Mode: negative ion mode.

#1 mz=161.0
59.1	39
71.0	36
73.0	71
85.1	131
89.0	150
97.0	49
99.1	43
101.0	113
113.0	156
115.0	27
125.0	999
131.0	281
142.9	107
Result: Ion formula probably C6H3Cl2O-. A better scan would help confirm this. It comes off at 38.3 min. Energy setting: 35.

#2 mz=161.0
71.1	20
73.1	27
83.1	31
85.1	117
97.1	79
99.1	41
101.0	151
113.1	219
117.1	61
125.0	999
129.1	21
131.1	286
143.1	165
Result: Ion formula probably C6H3Cl2O-. A better scan would help confirm this. It comes off at 38.5 min. Energy setting: 35.

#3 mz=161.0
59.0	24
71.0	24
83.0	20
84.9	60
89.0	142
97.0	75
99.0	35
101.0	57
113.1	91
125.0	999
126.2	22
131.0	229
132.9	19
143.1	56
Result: Ion formula probably C6H3Cl2O-. A better scan would help confirm this. It comes off at 38.6 min. Energy setting: 35.

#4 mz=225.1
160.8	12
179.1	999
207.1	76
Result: Ion formula probably C7H13O8-. A better scan would help confirm this. It comes off at 38.4 min. Energy setting: 35.

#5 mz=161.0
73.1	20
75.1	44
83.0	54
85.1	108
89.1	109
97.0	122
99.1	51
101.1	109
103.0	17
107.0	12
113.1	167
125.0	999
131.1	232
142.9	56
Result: Ion formula probably C6H3Cl2O-. A better scan would help confirm this. It comes off at 38.4 min. Energy setting: 35.

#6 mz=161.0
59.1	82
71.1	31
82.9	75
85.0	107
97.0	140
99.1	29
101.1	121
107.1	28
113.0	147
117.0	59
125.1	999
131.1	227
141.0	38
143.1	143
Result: Ion formula probably C6H3Cl2O-. May be an in-source fragment. It comes off at 38.5 min. Energy setting: 35.

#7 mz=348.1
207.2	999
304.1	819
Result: Ion formula probably C16H18N3O4S-. A better scan would help confirm this. It comes off at 38.6 min. Energy setting: 35.

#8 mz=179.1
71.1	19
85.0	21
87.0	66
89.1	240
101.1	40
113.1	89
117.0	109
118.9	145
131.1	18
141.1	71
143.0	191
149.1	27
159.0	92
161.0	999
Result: Ion formula probably C6H11O6-. This ion alone may not settle the call. It comes off at 38.1 min. Energy setting: 35.

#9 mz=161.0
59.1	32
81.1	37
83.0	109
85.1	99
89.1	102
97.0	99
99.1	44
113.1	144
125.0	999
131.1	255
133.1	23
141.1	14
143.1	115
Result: Ion formula probably C6H3Cl2O-. A better scan would help confirm this. It comes off at 38.5 min. Energy setting: 35.

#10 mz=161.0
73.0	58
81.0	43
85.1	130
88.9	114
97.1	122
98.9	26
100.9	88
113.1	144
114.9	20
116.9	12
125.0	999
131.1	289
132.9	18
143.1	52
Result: Ion formula probably C6H3Cl2O-. A better scan would help confirm this. It comes off at 38.3 min. Energy setting: 35.

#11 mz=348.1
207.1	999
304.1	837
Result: Ion formula probably C16H18N3O4S-. A better scan would help confirm this. It comes off at 38.2 min. Energy setting: 35.

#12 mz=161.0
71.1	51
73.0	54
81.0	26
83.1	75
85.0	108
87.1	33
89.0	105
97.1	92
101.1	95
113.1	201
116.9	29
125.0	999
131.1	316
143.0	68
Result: Ion formula probably C6H3Cl2O-. A better scan would help confirm this. It comes off at 38.2 min. Energy setting: 35.

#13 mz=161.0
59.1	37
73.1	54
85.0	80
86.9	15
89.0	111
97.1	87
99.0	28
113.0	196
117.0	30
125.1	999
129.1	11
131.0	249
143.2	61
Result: Ion formula probably C6H3Cl2O-. May be an in-source fragment. It comes off at 38.0 min. Energy setting: 35.

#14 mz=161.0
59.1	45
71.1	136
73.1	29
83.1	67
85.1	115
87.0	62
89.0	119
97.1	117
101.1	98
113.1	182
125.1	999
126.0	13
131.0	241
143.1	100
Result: Ion formula probably C6H3Cl2O-. May be an in-source fragment. It comes off at 38.0 min. Energy setting: 35.

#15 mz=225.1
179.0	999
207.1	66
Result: Ion formula probably C7H13O8-. It comes off at 38.3 min. Energy setting: 35.

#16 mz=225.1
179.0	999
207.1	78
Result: Ion formula probably C7H13O8-. A better scan would help confirm this. It comes off at 38.3 min. Energy setting: 35.

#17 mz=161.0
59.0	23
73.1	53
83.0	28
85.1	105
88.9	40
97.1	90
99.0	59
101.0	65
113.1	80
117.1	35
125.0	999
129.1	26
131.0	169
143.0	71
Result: Ion formula probably C6H3Cl2O-. A better scan would help confirm this. It comes off at 38.8 min. Energy setting: 35.

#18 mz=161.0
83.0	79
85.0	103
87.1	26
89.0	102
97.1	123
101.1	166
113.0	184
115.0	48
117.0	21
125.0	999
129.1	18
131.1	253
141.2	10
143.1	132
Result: Ion formula probably C6H3Cl2O-. A better scan would help confirm this. It comes off at 38.4 min. Energy setting: 35.

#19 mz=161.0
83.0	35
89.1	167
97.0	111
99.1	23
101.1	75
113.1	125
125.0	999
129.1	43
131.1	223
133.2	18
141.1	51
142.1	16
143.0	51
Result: Ion formula probably C6H3Cl2O-. A better scan would help confirm this. It comes off at 38.7 min. Energy setting: 35.

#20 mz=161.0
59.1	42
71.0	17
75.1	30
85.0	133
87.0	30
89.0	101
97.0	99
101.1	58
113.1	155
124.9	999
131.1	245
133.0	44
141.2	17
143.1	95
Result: Ion formula probably C6H3Cl2O-. A better scan would help confirm this. It comes off at 38.7 min. Energy setting: 35.

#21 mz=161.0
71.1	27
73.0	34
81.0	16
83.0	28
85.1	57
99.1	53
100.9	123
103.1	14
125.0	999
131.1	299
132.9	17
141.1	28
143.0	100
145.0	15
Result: Ion formula probably C6H3Cl2O-. A better scan would help confirm this. It comes off at 38.2 min. Energy setting: 35.

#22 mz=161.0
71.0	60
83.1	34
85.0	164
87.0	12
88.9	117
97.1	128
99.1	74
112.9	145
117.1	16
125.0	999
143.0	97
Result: Ion formula probably C6H3Cl2O-. May be an in-source fragment. It comes off at 38.6 min. Energy setting: 35.

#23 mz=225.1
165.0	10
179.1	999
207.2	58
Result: Ion formula probably C7H13O8-. A better scan would help confirm this. It comes off at 38.4 min. Energy setting: 35.

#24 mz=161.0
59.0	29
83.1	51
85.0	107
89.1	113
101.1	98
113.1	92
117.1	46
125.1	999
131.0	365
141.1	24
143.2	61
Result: Ion formula C6H3Cl2O-; adduct and structure open. May be an in-source fragment. It comes off at 37.8 min. Energy setting: 35.

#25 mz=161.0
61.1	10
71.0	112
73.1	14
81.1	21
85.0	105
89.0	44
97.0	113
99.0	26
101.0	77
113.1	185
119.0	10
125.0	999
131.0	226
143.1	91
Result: Ion formula probably C6H3Cl2O-. A better scan would help confirm this. It comes off at 38.5 min. Energy setting: 35.

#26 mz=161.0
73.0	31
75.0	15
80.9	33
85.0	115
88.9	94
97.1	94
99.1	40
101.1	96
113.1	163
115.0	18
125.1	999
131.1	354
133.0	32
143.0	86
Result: Ion formula probably C6H3Cl2O-. May be an in-source fragment. It comes off at 37.9 min. Energy setting: 35.

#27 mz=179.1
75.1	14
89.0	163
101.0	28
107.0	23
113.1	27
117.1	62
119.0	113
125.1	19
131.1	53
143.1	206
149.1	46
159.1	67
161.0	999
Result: Ion formula probably C6H11O6-. This ion alone may not settle the call. It comes off at 38.1 min. Energy setting: 35.

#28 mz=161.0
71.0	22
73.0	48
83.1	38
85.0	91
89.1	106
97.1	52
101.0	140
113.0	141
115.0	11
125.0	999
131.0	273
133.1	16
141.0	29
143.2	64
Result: Ion formula probably C6H3Cl2O-. A better scan would help confirm this. It comes off at 38.4 min. Energy setting: 35.

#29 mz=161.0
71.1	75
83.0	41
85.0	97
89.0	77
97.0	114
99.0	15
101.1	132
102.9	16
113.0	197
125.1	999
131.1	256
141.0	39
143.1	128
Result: Ion formula probably C6H3Cl2O-. A better scan would help confirm this. It comes off at 38.6 min. Energy setting: 35.

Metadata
Listed for the study as a whole: Jatropha curcas, blank sample
Mass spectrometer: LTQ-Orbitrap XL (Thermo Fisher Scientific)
This injection: tissue: fruit; dev stage: stage 2; isolate: KDRI2022_SE15_JC0002; organism: Jatropha curcas
Project: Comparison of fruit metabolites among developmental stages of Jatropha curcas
